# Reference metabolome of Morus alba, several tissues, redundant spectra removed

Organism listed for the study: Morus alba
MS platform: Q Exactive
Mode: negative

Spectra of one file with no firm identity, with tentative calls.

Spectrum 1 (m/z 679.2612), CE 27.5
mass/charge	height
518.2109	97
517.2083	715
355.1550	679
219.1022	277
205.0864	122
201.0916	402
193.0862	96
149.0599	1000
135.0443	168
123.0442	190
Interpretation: Ion C33H43O15-, likely [M-H]- of C33H44O15; structure open. Confidence 0.73.
Annotated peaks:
- 517.2083 C27H33O10-
- 355.1550 C21H23O5-
- 219.1022 C13H15O3-
- 205.0864 C12H13O3-
- 201.0916 C13H13O2-

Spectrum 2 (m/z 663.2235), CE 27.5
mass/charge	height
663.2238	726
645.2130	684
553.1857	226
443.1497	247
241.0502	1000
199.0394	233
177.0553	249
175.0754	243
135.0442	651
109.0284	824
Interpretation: Ion C39H35O10-, likely [M-H]- of C39H36O10; structure open.

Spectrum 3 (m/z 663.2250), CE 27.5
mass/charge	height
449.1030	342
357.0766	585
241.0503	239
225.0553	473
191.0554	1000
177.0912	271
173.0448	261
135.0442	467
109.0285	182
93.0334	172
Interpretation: No annotation.
